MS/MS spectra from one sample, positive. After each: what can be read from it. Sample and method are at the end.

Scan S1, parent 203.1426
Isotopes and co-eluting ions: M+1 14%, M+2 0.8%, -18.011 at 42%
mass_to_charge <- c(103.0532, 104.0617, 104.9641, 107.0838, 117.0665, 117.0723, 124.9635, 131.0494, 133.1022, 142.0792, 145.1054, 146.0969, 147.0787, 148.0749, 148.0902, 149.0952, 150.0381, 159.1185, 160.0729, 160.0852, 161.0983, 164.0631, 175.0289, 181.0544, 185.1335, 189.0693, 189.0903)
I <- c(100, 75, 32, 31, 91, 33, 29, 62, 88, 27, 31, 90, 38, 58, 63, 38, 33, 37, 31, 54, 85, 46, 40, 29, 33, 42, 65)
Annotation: Ion formula probably C14H19O+. Some main peaks are unassigned, so the spectrum may be mixed. RT 5.6 min. CE 15.

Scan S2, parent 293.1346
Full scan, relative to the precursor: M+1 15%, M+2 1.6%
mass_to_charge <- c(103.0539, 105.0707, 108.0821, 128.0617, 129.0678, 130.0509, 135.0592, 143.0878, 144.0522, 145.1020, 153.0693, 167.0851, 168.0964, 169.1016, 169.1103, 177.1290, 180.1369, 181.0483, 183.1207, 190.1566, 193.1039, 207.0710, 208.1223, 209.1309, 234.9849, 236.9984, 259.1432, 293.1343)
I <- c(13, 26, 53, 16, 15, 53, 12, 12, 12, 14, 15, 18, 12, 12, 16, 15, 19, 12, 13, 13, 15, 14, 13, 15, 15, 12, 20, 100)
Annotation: By mass alone: 169.1016 C13H13+, 145.1020 C11H13+, 108.0821 C7H10N+, 105.0707 C8H9+. RT 6.5 min. CE 15.

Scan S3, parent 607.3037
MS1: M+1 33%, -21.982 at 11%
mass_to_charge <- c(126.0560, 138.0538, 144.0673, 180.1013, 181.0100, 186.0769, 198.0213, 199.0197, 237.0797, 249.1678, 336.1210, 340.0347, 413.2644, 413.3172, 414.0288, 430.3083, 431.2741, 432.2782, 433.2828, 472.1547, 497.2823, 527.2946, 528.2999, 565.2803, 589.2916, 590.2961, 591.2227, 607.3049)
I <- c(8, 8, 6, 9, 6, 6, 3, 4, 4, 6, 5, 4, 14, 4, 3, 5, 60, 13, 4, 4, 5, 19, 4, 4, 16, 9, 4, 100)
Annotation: Candidate ion formulas, none certain: C34H43N2O8+ (97% of fragment height); C31H47N2O8S+ (92% of fragment height). Neutral losses: H2O to 589.2916, C6H8O6 to 431.2741. By mass alone: 126.0560 C6H8NO2+. RT 6.3 min. CE 15.

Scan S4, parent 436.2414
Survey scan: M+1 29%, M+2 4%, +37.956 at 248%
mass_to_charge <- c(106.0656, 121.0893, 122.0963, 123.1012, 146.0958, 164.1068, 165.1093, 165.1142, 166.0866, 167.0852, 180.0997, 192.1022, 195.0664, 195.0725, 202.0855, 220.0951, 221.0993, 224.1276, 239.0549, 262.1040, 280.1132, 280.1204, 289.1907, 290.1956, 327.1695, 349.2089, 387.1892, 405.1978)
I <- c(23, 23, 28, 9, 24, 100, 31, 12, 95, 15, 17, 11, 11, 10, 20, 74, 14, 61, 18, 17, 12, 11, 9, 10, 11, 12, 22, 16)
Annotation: Neutral losses: CH5N to 405.1978. By mass alone: 122.0963 C8H12N+, 106.0656 C7H8N+. RT 5.6 min. CE 15.

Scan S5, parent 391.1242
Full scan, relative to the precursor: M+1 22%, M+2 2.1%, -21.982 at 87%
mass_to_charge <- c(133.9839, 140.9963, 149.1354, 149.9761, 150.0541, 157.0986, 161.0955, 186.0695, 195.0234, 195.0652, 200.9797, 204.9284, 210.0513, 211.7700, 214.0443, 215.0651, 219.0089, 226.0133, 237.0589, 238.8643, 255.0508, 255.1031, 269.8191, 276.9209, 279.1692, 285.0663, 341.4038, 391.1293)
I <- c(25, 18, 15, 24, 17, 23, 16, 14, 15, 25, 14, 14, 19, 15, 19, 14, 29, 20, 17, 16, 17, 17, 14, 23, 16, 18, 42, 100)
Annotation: Ion formula C20H20N2NaO5+; adduct and structure open. This ion alone may not settle the call. RT 5.3 min. CE 15.

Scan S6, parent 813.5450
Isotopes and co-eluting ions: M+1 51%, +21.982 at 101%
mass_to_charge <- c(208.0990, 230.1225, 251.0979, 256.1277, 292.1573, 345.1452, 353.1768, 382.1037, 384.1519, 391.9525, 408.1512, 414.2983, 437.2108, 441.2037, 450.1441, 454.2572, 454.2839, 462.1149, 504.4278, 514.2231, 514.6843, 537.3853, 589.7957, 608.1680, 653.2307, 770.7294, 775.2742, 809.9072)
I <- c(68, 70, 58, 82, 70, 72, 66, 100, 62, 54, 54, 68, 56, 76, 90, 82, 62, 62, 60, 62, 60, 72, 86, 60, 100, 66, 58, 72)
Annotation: Ion formula C48H77O10+; adduct and structure open. This scan alone may not settle the call. Some main peaks are unassigned, so the spectrum may be mixed. RT 7.1 min. CE 15.

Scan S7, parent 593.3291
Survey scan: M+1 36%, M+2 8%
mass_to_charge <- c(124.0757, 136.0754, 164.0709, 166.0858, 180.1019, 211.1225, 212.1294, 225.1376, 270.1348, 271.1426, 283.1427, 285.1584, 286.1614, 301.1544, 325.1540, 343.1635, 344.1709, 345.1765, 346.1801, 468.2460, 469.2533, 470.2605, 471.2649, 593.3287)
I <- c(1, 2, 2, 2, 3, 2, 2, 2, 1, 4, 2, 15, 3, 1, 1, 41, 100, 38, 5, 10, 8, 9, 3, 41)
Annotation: Ion C33H45N4O6+, likely [M+H]+ of C33H44N4O6; structure open. Likely class: Tetrapyrroles and derivatives. RT 6.2 min. CE 15.
Assigned peaks: 468.2460 C26H34N3O5+ loss of C7H11NO; 593.3287 C33H45N4O6+ precursor
Candidates for C33H44N4O6 [M+H]+, with the chance of each: 12% CCC1=C(C)C(=O)NC1CC1=NC(=Cc2[nH]c(CC3NC(=O)C(CC)C3C)c(C)c2CCC(=O)O)C(CCC(=O)O)=C1C (in silico); 4% CCC=C(C)C(Cc1[nH]c(C=C2N=C(CC3NC(=O)C(C)=C3CC)C(C)=C2CCC(=O)O)c(CCC(=O)O)c1C)NC=O; 84% something else

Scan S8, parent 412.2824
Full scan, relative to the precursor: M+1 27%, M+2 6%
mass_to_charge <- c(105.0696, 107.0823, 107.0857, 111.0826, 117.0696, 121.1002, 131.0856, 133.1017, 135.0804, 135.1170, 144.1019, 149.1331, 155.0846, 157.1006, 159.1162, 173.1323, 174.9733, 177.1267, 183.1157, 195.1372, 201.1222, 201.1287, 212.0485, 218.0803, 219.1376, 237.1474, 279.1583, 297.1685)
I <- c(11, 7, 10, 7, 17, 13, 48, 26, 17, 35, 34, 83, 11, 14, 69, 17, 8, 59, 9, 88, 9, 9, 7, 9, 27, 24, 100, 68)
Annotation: Candidate ion formulas, none certain: C19H43NO6P+ (100% of fragment height). By mass alone: 149.1331 C11H17+, 135.1170 C10H15+, 133.1017 C10H13+, 131.0856 C10H11+, 107.0857 C8H11+. RT 5.9 min. CE 15.

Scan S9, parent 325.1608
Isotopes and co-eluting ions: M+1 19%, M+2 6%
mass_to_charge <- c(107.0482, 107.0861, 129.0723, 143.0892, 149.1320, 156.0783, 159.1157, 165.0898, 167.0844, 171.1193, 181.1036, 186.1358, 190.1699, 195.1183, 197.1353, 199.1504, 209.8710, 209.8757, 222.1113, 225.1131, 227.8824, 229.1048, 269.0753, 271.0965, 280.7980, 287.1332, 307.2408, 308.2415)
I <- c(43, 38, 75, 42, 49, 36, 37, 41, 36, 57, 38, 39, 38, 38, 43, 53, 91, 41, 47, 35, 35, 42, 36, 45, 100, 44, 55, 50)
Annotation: Ion formula probably C15H26NaO6+. The call may need more than this one scan. Some main peaks are unassigned, so the spectrum may be mixed. RT 7.2 min. CE 15.

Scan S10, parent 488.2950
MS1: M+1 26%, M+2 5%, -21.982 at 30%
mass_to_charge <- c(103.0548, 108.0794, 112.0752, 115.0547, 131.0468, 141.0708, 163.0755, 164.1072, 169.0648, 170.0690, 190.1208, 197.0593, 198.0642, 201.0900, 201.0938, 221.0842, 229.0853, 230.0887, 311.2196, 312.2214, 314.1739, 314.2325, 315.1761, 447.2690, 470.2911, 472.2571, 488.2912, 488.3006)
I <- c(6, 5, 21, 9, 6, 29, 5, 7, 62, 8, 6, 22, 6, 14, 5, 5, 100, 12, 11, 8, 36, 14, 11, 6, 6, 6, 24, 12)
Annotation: Tentatively glycocholic acid, CC(CCC(=O)NCC(=O)O)C1CCC2C3C(O)CC4CC(O)CCC4(C)C3CC(O)C12C or a related isomer (C26H43NO6, [M+Na]+). Likely class: Steroids and steroid derivatives. RT 6.4 min. CE 15.
Assigned peaks: 103.0548 C8H7+; 108.0794 C5H11NNa+; 112.0752 C6H10NO+; 115.0547 C9H7+; 131.0468 C7H8NaO+; 141.0708 C11H9+; 163.0755 C10H11O2+; 164.1072 C10H14NO+; 169.0648 C12H9O+; 190.1208 C10H17NNaO+; 197.0593 C13H9O2+; 314.1739 C17H25NNaO3+ loss of C9H18O3; 447.2690 C24H40NaO6+ loss of C2H3N; 470.2911 C26H41NNaO5+ loss of H2O; 488.3006 C26H43NNaO6+ precursor
Candidates for C26H43NO6 [M+Na]+, with the chance of each: 8% glycohyocholic acid, CC(CCC(=O)NCC(=O)O)C1CCC2C3C(O)C(O)C4CC(O)CCC4(C)C3CCC12C; 8% glycocholic acid, CC(CCC(=O)NCC(=O)O)C1CCC2C3C(O)CC4CC(O)CCC4(C)C3CC(O)C12C; 84% something else

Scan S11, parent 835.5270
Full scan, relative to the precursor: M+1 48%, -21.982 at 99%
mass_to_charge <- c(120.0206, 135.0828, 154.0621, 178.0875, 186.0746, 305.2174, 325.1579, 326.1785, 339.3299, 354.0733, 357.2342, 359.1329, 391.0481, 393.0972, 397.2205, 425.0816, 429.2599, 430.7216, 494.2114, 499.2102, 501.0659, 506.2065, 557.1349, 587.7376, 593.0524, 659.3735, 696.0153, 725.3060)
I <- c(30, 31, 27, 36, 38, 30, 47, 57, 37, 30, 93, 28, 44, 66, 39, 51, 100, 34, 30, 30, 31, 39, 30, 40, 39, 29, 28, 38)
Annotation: Ion formula probably C48H76NaO10+. This ion alone may not settle the call. RT 7.1 min. CE 15.

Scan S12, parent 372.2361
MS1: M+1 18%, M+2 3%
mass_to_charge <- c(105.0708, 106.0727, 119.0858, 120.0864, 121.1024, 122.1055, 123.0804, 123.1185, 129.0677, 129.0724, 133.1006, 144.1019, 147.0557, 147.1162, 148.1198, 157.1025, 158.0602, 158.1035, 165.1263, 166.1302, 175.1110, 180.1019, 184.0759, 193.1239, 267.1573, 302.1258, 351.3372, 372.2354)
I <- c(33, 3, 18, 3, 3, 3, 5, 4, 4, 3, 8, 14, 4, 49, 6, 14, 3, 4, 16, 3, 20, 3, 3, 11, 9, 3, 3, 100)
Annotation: Ion C19H34NO6+, likely [M+H]+ of C19H33NO6; structure open. RT 6.0 min. CE 15.
Assigned peaks: 105.0708 C8H9+; 119.0858 C9H11+; 121.1024 C9H13+; 123.0804 C8H11O+; 133.1006 C10H13+; 144.1019 C7H14NO2+; 147.1162 C11H15+; 157.1025 C12H13+; 158.0602 C10H8NO+; 165.1263 C11H17O+; 175.1110 C12H15O+ loss of C7H19NO5; 180.1019 C10H14NO2+ loss of C9H20O4; 184.0759 C12H10NO+ loss of C7H24O5; 193.1239 C12H17O2+ loss of C7H17NO4; 267.1573 C15H23O4+ loss of C4H11NO2; 372.2354 C19H34NO6+ precursor

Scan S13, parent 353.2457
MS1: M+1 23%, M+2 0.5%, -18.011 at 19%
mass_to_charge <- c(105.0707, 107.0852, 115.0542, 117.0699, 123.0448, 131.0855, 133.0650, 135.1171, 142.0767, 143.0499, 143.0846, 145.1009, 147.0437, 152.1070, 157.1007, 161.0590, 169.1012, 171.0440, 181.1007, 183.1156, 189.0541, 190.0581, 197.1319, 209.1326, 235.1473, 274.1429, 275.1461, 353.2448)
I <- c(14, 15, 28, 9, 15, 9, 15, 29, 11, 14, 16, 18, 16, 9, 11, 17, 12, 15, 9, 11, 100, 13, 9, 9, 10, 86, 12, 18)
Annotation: Ion formula probably C19H33N2O4+. This ion alone may not settle the call. RT 6.6 min. CE 15.
Assigned peaks: 105.0707 C8H9+; 107.0852 C8H11+; 115.0542 C9H7+; 117.0699 C9H9+; 123.0448 C7H7O2+; 131.0855 C10H11+; 133.0650 C9H9O+; 135.1171 C10H15+; 143.0499 C10H7O+; 143.0846 C11H11+; 145.1009 C11H13+; 147.0437 C9H7O2+; 152.1070 C9H14NO+; 157.1007 C12H13+ loss of C7H20N2O4; 161.0590 C10H9O2+ loss of C9H24N2O2; 169.1012 C13H13+ loss of C6H20N2O4; 171.0440 C11H7O2+ loss of C8H26N2O2; 181.1007 C14H13+ loss of C5H20N2O4; 183.1156 C14H15+ loss of C5H18N2O4; 189.0541 C11H9O3+ loss of C8H24N2O; 209.1326 C16H17+ loss of C3H16N2O4; 235.1473 C18H19+ loss of CH14N2O4; 353.2448 C19H33N2O4+ precursor

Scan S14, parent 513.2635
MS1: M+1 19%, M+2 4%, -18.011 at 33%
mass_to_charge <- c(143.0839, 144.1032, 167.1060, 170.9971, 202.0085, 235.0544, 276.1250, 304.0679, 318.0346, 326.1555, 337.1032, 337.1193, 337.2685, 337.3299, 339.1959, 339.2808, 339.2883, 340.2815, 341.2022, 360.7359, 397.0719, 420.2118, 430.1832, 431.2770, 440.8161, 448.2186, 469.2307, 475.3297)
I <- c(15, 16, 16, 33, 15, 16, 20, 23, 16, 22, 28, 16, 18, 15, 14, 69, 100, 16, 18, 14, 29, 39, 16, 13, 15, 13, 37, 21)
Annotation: Ion formula probably C24H42NaO10+. This scan alone may not settle the call. Some main peaks are unassigned, so the spectrum may be mixed. RT 7.4 min. CE 15.

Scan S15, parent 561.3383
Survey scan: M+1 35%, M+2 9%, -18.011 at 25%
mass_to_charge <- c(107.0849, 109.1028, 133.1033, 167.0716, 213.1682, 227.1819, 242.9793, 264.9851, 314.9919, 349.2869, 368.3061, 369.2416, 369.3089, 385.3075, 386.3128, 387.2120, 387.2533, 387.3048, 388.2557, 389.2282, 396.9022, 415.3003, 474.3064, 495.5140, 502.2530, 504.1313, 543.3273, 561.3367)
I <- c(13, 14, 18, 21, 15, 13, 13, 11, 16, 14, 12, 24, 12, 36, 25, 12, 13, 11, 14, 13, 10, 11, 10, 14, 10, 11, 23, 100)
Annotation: Neutral losses: H2O to 543.3273, C6H8O6 to 385.3075. RT 6.9 min. CE 15.

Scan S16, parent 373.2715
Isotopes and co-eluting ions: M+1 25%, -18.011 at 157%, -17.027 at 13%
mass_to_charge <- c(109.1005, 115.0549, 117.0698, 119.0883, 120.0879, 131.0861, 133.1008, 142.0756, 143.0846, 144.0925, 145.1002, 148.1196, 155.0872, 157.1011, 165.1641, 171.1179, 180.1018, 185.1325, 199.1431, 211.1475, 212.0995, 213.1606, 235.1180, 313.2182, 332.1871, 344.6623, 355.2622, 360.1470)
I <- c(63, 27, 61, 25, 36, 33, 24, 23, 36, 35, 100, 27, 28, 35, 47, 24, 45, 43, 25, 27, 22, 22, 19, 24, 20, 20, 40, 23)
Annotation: Ion formula probably C24H37O3+. RT 6.5 min. CE 15.
Assigned peaks: 109.1005 C8H13+; 115.0549 C9H7+; 117.0698 C9H9+; 131.0861 C10H11+; 133.1008 C10H13+; 143.0846 C11H11+; 145.1002 C11H13+; 157.1011 C12H13+; 165.1641 C12H21+; 171.1179 C13H15+; 185.1325 C14H17+ loss of C10H20O3; 211.1475 C16H19+ loss of C8H18O3; 313.2182 C21H29O2+ loss of C3H8O; 355.2622 C24H35O2+ loss of H2O

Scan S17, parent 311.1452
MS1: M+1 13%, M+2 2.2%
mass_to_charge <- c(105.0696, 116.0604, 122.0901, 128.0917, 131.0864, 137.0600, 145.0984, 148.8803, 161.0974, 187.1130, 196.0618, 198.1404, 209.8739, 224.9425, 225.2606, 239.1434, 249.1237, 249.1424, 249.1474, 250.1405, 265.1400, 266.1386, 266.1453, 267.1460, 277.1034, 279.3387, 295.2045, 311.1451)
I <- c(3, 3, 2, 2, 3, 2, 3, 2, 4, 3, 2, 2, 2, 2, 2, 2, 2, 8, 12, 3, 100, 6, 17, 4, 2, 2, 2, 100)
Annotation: Candidate ion formulas, none certain: C11H23N2O8+ (64% of fragment height). Neutral losses: CH2O2 to 265.1400. RT 5.8 min. CE 15.

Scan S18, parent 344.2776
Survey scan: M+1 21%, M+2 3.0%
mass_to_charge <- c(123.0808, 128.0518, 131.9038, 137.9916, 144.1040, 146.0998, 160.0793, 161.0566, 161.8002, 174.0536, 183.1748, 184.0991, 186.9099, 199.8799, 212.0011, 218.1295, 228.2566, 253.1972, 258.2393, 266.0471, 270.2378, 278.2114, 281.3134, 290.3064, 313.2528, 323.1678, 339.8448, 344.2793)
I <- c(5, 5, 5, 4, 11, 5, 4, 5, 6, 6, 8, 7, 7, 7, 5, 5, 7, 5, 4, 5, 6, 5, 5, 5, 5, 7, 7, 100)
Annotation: Ion formula probably C19H38NO4+. This scan alone may not settle the call. RT 7.5 min. CE 15.

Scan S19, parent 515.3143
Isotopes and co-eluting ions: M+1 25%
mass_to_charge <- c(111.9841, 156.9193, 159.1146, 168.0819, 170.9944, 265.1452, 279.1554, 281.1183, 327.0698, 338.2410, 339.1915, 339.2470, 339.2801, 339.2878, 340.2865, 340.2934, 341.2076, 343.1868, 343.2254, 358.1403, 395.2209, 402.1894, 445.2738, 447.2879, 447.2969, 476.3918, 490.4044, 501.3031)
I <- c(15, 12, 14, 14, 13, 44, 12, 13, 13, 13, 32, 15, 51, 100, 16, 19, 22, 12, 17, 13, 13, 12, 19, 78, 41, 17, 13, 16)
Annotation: Candidate ion formulas, none certain: C26H47N2O6S+ (85% of fragment height). Neutral losses: C6H8O6 to 339.2801. RT 7.3 min. CE 15.

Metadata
Instrument: Waters SYNAPT G2-S
